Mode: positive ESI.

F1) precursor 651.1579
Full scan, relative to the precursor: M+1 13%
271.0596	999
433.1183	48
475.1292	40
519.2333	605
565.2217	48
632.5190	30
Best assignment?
Composition C29H31O17+; not identified further. This scan alone may not settle the call. (p = 0.96). It comes off at 78.2 min. Collision energy 35.
Fragment ions: m/z 271.0596 C15H11O5+

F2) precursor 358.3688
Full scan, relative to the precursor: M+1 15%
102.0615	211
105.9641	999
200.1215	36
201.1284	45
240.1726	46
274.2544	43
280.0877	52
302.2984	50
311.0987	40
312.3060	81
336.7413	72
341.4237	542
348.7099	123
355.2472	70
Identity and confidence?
Ion formula probably C22H48NO2+. This scan alone may not settle the call. Much of the strong signal is not assigned to this ion. It comes off at 79.3 min. Collision energy 35.

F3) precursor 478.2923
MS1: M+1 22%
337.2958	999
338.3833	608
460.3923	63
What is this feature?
Ion formula probably C23H45NO7P+. This scan alone may not settle the call. It comes off at 77.8 min. Collision energy 35.

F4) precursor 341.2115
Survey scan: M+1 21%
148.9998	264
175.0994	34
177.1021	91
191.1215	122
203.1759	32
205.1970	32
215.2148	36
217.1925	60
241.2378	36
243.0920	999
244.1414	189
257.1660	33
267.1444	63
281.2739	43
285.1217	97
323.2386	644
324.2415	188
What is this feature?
Ion formula probably C22H29O3+. This scan alone may not settle the call. Much of the strong signal is not assigned to this ion. It comes off at 78.1 min. Collision energy 35.

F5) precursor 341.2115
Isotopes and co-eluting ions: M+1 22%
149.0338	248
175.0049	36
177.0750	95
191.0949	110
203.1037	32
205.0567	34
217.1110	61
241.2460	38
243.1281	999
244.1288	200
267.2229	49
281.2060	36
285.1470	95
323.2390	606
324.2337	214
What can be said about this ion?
Ion formula probably C22H29O3+. This scan alone may not settle the call. Much of the strong signal is not assigned to this ion. It comes off at 78.2 min. Collision energy 35.

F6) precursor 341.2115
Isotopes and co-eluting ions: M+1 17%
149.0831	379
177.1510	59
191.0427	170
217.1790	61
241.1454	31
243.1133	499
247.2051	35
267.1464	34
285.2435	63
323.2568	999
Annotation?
Ion formula probably C22H29O3+. This ion alone may not settle the call. Much of the strong signal is not assigned to this ion. It comes off at 78.4 min. Collision energy 35.

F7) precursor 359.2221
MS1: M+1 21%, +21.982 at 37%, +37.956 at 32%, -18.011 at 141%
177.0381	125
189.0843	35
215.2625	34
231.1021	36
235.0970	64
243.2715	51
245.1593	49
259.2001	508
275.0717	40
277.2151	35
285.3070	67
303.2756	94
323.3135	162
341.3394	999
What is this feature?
Ion formula probably C22H31O4+. This ion alone may not settle the call. Much of the strong signal is not assigned to this ion. It comes off at 78.1 min. Collision energy 35.

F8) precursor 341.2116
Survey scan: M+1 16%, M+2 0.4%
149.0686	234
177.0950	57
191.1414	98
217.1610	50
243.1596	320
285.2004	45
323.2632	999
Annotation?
Ion formula probably C22H29O3+. This ion alone may not settle the call. Much of the strong signal is not assigned to this ion. It comes off at 78.5 min. Collision energy 35.

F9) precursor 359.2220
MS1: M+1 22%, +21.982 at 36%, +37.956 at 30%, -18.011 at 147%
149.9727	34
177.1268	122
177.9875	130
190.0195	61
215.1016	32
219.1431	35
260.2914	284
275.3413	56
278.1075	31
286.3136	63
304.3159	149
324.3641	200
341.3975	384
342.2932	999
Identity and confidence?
Ion formula probably C22H31O4+. This ion alone may not settle the call. Much of the strong signal is not assigned to this ion. It comes off at 78.2 min. Collision energy 35.

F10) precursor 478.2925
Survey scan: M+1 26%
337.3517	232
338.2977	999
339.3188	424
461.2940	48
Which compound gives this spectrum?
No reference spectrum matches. Candidate ion formulas, none certain: C23H45NO7P+ 0.65. Top candidate: [M+H]+ of C23H44NO7P. It comes off at 78.1 min. Collision energy 35.

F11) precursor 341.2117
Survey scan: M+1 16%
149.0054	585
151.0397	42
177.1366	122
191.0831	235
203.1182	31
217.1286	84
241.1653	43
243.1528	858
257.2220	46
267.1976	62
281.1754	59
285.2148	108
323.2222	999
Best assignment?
Ion formula probably C22H29O3+. This scan alone may not settle the call. Much of the strong signal is not assigned to this ion. It comes off at 78.0 min. Collision energy 35.

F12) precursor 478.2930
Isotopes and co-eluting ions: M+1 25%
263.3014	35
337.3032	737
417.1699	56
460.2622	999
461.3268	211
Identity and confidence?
Ion formula probably C23H45NO7P+. This scan alone may not settle the call. It comes off at 79.6 min. Collision energy 35.

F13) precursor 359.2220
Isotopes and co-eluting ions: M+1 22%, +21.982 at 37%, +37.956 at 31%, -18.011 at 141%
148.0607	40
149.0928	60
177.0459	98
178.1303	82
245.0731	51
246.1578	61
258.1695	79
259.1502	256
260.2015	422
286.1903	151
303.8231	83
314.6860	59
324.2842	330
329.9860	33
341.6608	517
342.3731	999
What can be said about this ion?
Ion formula probably C22H31O4+. This ion alone may not settle the call. Much of the strong signal is not assigned to this ion. It comes off at 78.1 min. Collision energy 35.

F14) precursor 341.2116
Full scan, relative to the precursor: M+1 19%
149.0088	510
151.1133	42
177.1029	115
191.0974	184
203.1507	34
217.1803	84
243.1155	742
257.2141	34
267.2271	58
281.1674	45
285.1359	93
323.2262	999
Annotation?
Ion formula probably C22H29O3+. This ion alone may not settle the call. Much of the strong signal is not assigned to this ion. It comes off at 78.4 min. Collision energy 35.

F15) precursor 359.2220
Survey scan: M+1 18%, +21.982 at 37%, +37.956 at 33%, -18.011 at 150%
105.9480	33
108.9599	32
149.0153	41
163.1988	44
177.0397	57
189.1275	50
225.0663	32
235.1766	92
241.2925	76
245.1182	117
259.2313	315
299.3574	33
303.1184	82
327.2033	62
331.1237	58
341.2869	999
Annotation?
Ion formula probably C22H31O4+. This ion alone may not settle the call. Much of the strong signal is not assigned to this ion. It comes off at 78.0 min. Collision energy 35.

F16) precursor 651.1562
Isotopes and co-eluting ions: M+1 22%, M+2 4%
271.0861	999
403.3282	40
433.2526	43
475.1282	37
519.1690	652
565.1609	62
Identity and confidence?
Composition C29H31O17+; not identified further. This scan alone may not settle the call. Much of the strong signal is not assigned to this ion. It comes off at 78.3 min. Collision energy 35.

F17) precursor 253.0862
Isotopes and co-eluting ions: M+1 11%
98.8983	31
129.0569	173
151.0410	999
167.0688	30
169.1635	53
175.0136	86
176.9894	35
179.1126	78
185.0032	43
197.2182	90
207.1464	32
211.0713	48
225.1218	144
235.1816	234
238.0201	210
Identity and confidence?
Ion formula probably C16H13O3+. This scan alone may not settle the call. Much of the strong signal is not assigned to this ion. It comes off at 77.1 min. Collision energy 35.

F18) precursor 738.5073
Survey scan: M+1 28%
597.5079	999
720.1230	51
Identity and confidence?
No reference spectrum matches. Candidate ion formulas, none certain: C41H73NO8P+ 0.64. Top candidate: [M+H]+ of C41H72NO8P. It comes off at 78.7 min. Collision energy 35.

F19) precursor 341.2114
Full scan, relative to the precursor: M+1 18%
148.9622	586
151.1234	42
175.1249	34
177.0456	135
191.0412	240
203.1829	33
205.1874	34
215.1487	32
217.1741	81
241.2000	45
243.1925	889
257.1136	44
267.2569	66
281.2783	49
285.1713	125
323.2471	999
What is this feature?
Ion formula probably C22H29O3+. This scan alone may not settle the call. Much of the strong signal is not assigned to this ion. It comes off at 78.0 min. Collision energy 35.

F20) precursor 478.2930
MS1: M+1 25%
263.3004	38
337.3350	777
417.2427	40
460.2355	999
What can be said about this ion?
Ion formula probably C23H45NO7P+. This scan alone may not settle the call. Much of the strong signal is not assigned to this ion. It comes off at 79.6 min. Collision energy 35.

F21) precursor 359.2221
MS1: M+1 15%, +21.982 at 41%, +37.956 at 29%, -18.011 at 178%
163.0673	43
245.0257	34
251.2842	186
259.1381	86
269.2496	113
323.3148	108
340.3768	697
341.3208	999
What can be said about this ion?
Ion formula probably C22H31O4+. This scan alone may not settle the call. Much of the strong signal is not assigned to this ion. It comes off at 78.5 min. Collision energy 35.

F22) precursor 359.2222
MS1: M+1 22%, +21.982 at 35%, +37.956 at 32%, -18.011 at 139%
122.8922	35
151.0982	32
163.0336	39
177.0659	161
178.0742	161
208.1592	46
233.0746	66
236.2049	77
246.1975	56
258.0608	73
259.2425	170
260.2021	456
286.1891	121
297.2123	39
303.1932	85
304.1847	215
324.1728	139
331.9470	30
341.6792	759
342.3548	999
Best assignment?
Ion formula probably C22H31O4+. This ion alone may not settle the call. Much of the strong signal is not assigned to this ion. It comes off at 78.2 min. Collision energy 35.

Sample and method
Listed for the study as a whole: Petroselinum crispum, blank sample
MS platform: LTQ-FT (Thermo Fisher Scientific)
Run details: tissue: shoot; organism: Petroselinum crispum; treatment: cultivation shelf grown, 34S labeled; cultivar: Paramount
Dataset: LC-MS analysis of parsley
Accession: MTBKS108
